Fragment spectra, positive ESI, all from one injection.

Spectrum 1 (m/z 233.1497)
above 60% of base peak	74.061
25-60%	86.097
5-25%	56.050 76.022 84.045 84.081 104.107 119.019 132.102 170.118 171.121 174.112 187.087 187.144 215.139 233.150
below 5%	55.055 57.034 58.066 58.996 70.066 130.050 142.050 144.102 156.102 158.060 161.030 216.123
C10H21N2O4+; most likely C10H20N2O4 as [M+H]+. No structure assigned. (p = 0.94). CE 27.5.
Possible structures for C10H20N2O4 [M+H]+ (probability): 0.30 Threonylleucine, CC(C)CC(NC(=O)C(N)C(C)O)C(=O)O | 0.10 Thr-Ile, CCC(C)C(NC(=O)C(N)C(C)O)C(=O)O | 0.60 something else
Assigned peaks: 56.050 = C3H6N+ | 70.066 = C4H8N+ | 74.061 = C3H8NO+ | 84.045 = C4H6NO+ | 84.081 = C5H10N+ | 86.097 = C5H12N+ | 104.107 = C5H14NO+ | 130.050 = C5H8NO3+ | 132.102 = C6H14NO2+ | 170.118 = C9H16NO2+ (CH5NO2 lost) | 174.112 = C8H16NO3+ (C2H5NO lost) | 187.144 = C9H19N2O2+ (CH2O2 lost) | 215.139 = C10H19N2O3+ (H2O lost) | 233.150 = C10H21N2O4+ precursor

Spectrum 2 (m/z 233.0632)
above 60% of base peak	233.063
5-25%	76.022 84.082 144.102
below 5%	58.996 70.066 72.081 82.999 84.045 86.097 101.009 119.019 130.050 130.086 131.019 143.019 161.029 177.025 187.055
Fragments with one fitting formula: 130.050 C5H8NO3+, 84.045 C4H6NO+. Commonly read as 84.045 (glutamate or glutamine fragment), though other structures fit. No formula scored well. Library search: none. CE 27.5.

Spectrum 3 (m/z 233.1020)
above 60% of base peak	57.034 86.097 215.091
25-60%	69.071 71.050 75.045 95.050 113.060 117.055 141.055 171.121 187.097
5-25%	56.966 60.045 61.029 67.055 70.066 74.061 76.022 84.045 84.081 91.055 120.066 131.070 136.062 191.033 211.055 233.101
Precursor loses H2O to 215.091, CH2O2 to 187.097, C6H10O5 to 71.050. Fragments with one fitting formula: 141.055 C7H9O3+, 131.070 C6H11O3+, 117.055 C5H9O3+, 113.060 C6H9O2+, 95.050 C6H7O+, 91.055 C7H7+. No formula scored well. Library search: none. CE 27.5.

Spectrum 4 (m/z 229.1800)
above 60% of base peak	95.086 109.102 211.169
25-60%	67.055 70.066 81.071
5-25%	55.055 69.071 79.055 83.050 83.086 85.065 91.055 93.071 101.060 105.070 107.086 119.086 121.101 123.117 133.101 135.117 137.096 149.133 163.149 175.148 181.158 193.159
Precursor loses H2O to 211.169, 2 H2O to 193.159, 3 H2O to 175.148. Fragments with one fitting formula: 163.149 C12H19+, 123.117 C9H15+, 109.102 C8H13+, 101.060 C5H9O2+, 85.065 C5H9O+. No formula scored well. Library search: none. CE 27.5.

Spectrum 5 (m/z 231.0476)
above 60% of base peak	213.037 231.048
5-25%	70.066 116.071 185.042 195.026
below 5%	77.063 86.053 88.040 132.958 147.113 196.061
Precursor loses H2O to 213.037, 2 H2O to 195.026. No formula scored well. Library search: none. CE 27.5.

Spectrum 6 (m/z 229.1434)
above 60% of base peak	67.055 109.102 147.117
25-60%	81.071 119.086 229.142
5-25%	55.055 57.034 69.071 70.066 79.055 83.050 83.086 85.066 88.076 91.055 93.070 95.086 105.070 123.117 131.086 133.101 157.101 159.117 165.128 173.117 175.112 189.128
Precursor loses 3 H2O to 175.112, CH2O2 + H2O to 165.128. Fragments with one fitting formula: 173.117 C9H17O3+, 165.128 C11H17O+, 123.117 C9H15+, 109.102 C8H13+, 95.086 C7H11+, 93.070 C7H9+, 83.086 C6H11+, 83.050 C5H7O+. No formula scored well. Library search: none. CE 27.5.

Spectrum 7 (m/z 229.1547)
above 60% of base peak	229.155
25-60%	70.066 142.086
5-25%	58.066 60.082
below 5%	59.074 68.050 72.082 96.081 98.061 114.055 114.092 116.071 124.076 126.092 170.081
[M]+ of C11H21N2O3, probably Tmap, CC(C(=O)N1CCCC1C(=O)[O-])[N+](C)(C)C. Class: Carboxylic acids and derivatives. (p = 0.70). CE 27.5.
Possible structures for C11H20N2O3 [M]+ (probability): 0.70 Tmap, CC(C(=O)N1CCCC1C(=O)[O-])[N+](C)(C)C | 0.30 something else
Assigned peaks: 58.066 = C3H8N+ | 60.082 = C3H10N+ protonated trimethylamine | 70.066 = C4H8N+ pyrrolinium (proline/pyrrolidine immonium) | 114.055 = C5H8NO2+ | 114.092 = C6H12NO+ | 124.076 = C7H10NO+ | 142.086 = C7H12NO2+ (C4H9NO lost) | 229.155 = C11H21N2O3+ precursor

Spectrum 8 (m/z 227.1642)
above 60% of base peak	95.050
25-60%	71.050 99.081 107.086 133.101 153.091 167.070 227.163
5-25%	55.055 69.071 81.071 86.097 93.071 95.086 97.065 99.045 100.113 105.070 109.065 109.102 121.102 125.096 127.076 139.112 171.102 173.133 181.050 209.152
Precursor loses 3 H2O to 173.133, C4H8 to 171.102. Fragments with one fitting formula: 171.102 C9H15O3+, 153.091 C9H13O2+, 139.112 C9H15O+, 127.076 C7H11O2+, 125.096 C8H13O+, 121.102 C9H13+, 109.102 C8H13+, 109.065 C7H9O+, 107.086 C8H11+, 99.081 C6H11O+, 99.045 C5H7O2+, 97.065 C6H9O+, 95.086 C7H11+, 95.050 C6H7O+. No formula scored well. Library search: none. CE 27.5.

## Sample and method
Organism listed for the study: Tamarindus indica
MS platform: Q Exactive
Project: Reference metabolome of Tamarindus indica, several tissues, redundant spectra removed
